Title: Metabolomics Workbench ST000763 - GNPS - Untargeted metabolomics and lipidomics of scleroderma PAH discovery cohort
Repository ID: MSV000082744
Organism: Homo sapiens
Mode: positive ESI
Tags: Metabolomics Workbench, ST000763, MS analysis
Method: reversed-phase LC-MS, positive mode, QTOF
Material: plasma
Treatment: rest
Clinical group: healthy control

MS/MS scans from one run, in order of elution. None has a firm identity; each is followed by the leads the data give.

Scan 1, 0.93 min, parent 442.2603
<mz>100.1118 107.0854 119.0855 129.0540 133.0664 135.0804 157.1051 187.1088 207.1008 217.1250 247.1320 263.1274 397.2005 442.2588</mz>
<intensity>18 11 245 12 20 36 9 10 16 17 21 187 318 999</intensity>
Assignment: Best ion formula, uncertain: C26H36NO5+. Estimated probability 0.56.
Fragment ions: 442.2588: C26H36NO5+ (precursor) | 397.2005: C24H29O5+ (loss of C2H7N) | 263.1274: C15H19O4+ | 247.1320: C15H19O3+ | 207.1008: C12H15O3+ | 135.0804: C9H11O+ | 119.0855: C9H11+ | 100.1118: C6H14N+

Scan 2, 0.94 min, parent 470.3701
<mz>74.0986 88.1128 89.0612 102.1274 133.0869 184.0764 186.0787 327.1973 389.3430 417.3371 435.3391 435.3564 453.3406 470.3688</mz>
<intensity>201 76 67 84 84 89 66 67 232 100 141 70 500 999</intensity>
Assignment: Best ion formula, uncertain: C23H52NO8+. A better scan would help confirm this.

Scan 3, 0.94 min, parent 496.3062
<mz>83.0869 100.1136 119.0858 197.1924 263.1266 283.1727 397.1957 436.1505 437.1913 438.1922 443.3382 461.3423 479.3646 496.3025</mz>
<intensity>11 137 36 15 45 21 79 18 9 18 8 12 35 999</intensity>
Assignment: Low-mass fragments fit 119.0858 C9H11+.

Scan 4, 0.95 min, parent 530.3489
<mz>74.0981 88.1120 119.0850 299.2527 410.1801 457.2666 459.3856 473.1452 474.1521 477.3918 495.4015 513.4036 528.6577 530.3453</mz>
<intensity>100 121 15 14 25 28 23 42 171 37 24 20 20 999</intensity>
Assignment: Low-mass fragments fit 119.0850 C9H11+, 88.1120 C5H14N+.

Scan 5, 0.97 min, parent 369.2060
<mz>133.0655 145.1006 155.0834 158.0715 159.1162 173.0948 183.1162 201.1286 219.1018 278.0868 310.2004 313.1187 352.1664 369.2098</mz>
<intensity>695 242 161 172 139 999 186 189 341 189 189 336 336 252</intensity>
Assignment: Best ion formula, uncertain: C23H29O4+.

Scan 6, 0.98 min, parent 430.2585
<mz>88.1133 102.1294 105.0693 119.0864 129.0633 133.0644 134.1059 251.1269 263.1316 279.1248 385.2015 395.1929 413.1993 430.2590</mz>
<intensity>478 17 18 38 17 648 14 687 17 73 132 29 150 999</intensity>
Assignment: Precursor loses C2H7N to 385.2015. Low-mass fragments fit 119.0864 C9H11+.

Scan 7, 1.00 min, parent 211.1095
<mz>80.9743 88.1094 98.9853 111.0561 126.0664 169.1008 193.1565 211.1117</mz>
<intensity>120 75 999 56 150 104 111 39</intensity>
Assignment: C8H20O4P+; most likely C8H19O4P as [M+H]+. No structure assigned. Class: Organic phosphoric acids and derivatives. A better scan would help confirm this. Estimated probability 0.91.
Fragment ions: 211.1117: C8H20O4P+ (precursor) | 98.9853: H4O4P+ | 80.9743: H2O3P+
Possible structures for C8H19O4P [M+H]+ (probability): 12% Di-n-butyl phosphate, CCCCOP(=O)(O)OCCCC | 88% other

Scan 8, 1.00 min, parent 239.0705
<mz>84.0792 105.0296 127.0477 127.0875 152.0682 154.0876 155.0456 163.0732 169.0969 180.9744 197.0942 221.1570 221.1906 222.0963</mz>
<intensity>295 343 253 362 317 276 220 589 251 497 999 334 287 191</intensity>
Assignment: Low-mass fragments fit 127.0875 C6H11N2O+.

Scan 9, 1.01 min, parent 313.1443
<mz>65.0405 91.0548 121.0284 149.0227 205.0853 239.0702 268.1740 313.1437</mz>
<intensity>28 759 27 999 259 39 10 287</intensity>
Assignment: [M+H]+ of C19H20O4; probably Benzyl butyl phthalate, CCCCOC(=O)c1ccccc1C(=O)OCc1ccccc1 or a near isomer. Class: Benzene and substituted derivatives. Estimated probability 0.81.
Fragment ions: 313.1437: C19H21O4+ (precursor) | 205.0853: C12H13O3+ | 149.0227: C8H5O3+ | 91.0548: C7H7+
Possible structures for C19H20O4 [M+H]+ (probability): 45% Benzyl butyl phthalate, CCCCOC(=O)c1ccccc1C(=O)OCc1ccccc1 | 55% other

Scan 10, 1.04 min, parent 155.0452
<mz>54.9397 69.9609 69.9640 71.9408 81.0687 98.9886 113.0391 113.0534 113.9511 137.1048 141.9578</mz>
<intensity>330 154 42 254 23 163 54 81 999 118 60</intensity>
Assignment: Likely inorganic or metal-containing ion. Estimated probability 0.80.

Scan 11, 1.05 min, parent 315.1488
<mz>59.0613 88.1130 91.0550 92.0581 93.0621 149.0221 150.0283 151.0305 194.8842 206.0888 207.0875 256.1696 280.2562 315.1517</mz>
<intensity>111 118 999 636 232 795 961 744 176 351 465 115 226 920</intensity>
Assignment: Best ion formula, uncertain: C19H21O4+. What was isolated is the M+2 isotope of that ion.

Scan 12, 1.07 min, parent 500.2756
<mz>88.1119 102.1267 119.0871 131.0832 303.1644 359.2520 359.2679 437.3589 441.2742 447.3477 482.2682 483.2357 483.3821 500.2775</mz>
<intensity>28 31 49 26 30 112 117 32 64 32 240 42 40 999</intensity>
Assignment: Best ion formula, uncertain: C27H38N3O6+. Estimated probability 0.52.
Fragment ions: 500.2775: C27H38N3O6+ (precursor) | 482.2682: C27H36N3O5+ (loss of H2O) | 441.2742: C26H37N2O4+ (loss of CHNO2) | 359.2679: C22H35N2O2+ | 88.1119: C5H14N+

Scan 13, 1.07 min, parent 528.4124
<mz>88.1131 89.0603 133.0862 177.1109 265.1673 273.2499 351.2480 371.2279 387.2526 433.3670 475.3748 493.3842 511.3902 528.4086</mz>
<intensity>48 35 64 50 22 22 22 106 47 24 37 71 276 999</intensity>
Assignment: Composition C26H58NO9+; not identified further. A better scan would help confirm this.

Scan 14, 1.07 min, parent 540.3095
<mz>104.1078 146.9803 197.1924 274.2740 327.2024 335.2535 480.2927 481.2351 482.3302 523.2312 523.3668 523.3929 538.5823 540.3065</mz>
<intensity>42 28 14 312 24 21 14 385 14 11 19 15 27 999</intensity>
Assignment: Tentatively the lipid LPC 18:3 (C26H48NO7P, [M+Na]+). Estimated probability 0.64.
Fragment ions: 540.3065: C26H48NNaO7P+ (precursor) | 481.2351: C23H39NaO7P+ (loss of C3H9N) | 274.2740: C16H36NO2+ | 104.1078: C5H14NO+

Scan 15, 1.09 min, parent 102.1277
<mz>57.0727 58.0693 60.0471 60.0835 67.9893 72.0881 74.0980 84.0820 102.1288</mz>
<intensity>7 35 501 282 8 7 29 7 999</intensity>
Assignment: Best ion formula, uncertain: C6H16N+.

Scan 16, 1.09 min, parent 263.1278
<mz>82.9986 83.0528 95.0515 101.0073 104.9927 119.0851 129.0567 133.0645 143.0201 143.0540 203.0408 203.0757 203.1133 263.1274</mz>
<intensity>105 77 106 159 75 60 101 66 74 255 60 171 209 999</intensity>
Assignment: Composition C15H19O4+; not identified further. A better scan would help confirm this.

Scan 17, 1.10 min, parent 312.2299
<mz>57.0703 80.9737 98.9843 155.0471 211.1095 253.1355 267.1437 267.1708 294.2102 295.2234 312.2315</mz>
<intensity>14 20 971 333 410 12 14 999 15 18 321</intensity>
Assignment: C14H35NO4P+; most likely C14H31O4P as [M+NH4]+. No structure assigned. Class: Organic phosphoric acids and derivatives. Estimated probability 0.71.
Fragment ions: 312.2315: C14H35NO4P+ (precursor) | 267.1708: C12H28O4P+ (loss of C2H7N) | 211.1095: C8H20O4P+ | 155.0471: C4H12O4P+ | 98.9843: H4O4P+
Possible structures for C14H31O4P [M+NH4]+ (probability): 11% dibutyl hexyl phosphate, CCCCCCOP(=O)(OCCCC)OCCCC | 4% butyl ethyl octyl phosphate, CCCCCCCCOP(=O)(OCC)OCCCC | 85% other

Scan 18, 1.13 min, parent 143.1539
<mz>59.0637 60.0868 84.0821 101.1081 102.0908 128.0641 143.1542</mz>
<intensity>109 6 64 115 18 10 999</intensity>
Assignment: C8H19N2+; most likely C8H18N2 as [M+H]+. No structure assigned.

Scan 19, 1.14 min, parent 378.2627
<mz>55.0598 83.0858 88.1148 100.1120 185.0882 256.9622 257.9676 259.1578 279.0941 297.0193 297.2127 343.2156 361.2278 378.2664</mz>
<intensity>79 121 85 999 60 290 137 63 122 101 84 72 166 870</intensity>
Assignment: C22H36NO4+; most likely C22H35NO4 as [M+H]+. No structure assigned. Class: Benzene and substituted derivatives. A better scan would help confirm this. Estimated probability 0.79.
Fragment ions: 378.2664: C22H36NO4+ (precursor) | 100.1120: C6H14N+ | 83.0858: C6H11+
Possible structures for C22H35NO4 [M+H]+ (probability): 14% CCCCCCCCOC(=O)c1ccccc1C(=O)OCCN(CC)CC | 86% other

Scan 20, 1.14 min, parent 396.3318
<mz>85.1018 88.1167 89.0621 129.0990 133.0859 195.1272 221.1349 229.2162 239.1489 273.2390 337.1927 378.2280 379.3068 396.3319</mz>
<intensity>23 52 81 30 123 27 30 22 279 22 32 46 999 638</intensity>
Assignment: Tentatively 2-[2-[2-[2-(2-decoxyethoxy)ethoxy]ethoxy]ethoxy]ethanol, CCCCCCCCCCOCCOCCOCCOCCOCCO or a related isomer (C20H42O6, [M+NH4]+). Class: Organooxygen compounds. Estimated probability 0.50.
Fragment ions: 396.3319: C20H46NO6+ (precursor) | 379.3068: C20H43O6+ (loss of NH3) | 239.1489: C10H23O6+ | 133.0859: C6H13O3+
Possible structures for C20H42O6 [M+NH4]+ (probability): 35% 2-[2-[2-[2-(2-decoxyethoxy)ethoxy]ethoxy]ethoxy]ethanol, CCCCCCCCCCOCCOCCOCCOCCOCCO | 11% CC(C)CCCCCCCOCCOCCOCCOCCOCCO | 5% CCCCCCC(C)CCOCCOCCOCCOCCOCCO | 5% CCCCC(C)CCCCOCCOCCOCCOCCOCCO | 5% CCCCCCCC(C)COCCOCCOCCOCCOCCO | 39% other

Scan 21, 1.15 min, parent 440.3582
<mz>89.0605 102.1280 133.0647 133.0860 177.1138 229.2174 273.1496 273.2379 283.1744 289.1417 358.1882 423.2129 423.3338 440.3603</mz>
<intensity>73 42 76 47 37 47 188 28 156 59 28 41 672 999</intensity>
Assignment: Tentatively CCCCCCCCCCOCCOCCOCCOCCOCCOCCO or a related isomer (C22H46O7, [M+NH4]+). Class: Organooxygen compounds. Estimated probability 0.55.
Fragment ions: 440.3603: C22H50NO7+ (precursor) | 423.3338: C22H47O7+ (loss of NH3) | 283.1744: C12H27O7+ | 229.2174: C14H29O2+ | 133.0860: C6H13O3+ | 133.0647: C9H9O+ | 89.0605: C4H9O2+
Possible structures for C22H46O7 [M+NH4]+ (probability): 55% CCCCCCCCCCOCCOCCOCCOCCOCCOCCO | 4% CC(C)CCCCCCCOCCOCCOCCOCCOCCOCCO | 3% CCCCCC(CCC)COCCOCCOCCOCCOCCOCCO | 38% other

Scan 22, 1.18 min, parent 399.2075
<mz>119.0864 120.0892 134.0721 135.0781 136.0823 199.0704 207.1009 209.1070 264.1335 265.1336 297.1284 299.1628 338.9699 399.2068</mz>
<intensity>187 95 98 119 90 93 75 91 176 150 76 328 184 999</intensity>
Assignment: Low-mass fragments fit 119.0864 C9H11+.

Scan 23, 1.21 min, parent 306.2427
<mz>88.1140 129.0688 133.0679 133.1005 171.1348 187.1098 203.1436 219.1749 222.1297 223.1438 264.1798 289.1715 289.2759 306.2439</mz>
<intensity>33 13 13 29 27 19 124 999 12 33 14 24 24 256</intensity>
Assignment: Composition C19H32NO2+; not identified further. Class: Benzene and substituted derivatives. A better scan would help confirm this. Estimated probability 0.98.
Fragment ions: 306.2439: C19H32NO2+ (precursor) | 219.1749: C15H23O+ (loss of C4H9NO) | 203.1436: C14H19O+

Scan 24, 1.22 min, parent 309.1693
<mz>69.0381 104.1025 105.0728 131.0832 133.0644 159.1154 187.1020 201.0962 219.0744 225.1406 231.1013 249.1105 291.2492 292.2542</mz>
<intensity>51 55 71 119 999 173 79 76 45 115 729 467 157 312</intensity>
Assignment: Best ion formula, uncertain: C17H25O5+. A better scan would help confirm this. Estimated probability 0.73.
Fragment ions: 231.1013: C14H15O3+ (loss of C3H10O2) | 133.0644: C9H9O+

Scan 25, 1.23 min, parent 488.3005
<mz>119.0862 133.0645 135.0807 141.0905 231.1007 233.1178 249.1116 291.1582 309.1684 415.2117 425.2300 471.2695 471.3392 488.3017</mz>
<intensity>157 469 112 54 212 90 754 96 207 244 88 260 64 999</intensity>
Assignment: Best ion formula, uncertain: C28H42NO6+. Estimated probability 0.89.
Fragment ions: 488.3017: C28H42NO6+ (precursor) | 415.2117: C24H31O6+ (loss of C4H11N) | 309.1684: C17H25O5+ | 291.1582: C17H23O4+ | 249.1116: C14H17O4+ | 233.1178: C14H17O3+ | 231.1007: C14H15O3+ | 141.0905: C8H13O2+ | 135.0807: C9H11O+ | 133.0645: C9H9O+ | 119.0862: C9H11+

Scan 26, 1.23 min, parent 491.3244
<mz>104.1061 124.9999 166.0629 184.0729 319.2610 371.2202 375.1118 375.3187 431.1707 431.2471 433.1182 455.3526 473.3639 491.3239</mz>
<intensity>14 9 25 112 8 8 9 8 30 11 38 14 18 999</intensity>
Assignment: Probably SM 19:2;O2, C24H47N2O6P, as [M+H]+. Estimated probability 0.73.
Fragment ions: 491.3239: C24H48N2O6P+ (precursor) | 184.0729: C5H15NO4P+ | 166.0629: C5H13NO3P+ | 124.9999: C2H6O4P+

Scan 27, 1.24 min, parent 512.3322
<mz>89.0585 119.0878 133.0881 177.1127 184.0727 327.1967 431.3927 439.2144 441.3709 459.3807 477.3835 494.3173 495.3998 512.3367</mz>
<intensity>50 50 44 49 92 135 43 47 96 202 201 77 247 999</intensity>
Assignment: Composition C24H51NO8P+; not identified further. A better scan would help confirm this.

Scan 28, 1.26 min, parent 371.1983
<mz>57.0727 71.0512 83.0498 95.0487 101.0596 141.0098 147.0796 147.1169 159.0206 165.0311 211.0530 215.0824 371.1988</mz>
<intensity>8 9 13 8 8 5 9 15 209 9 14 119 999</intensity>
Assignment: Likely metal adduct ion. Estimated probability 0.51.

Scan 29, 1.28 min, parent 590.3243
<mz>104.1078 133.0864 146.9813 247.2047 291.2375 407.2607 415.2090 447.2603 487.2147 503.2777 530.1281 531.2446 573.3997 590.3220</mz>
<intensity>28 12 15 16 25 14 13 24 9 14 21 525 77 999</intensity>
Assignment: Best ion formula, uncertain: C30H50NNaO7P+. A better scan would help confirm this.
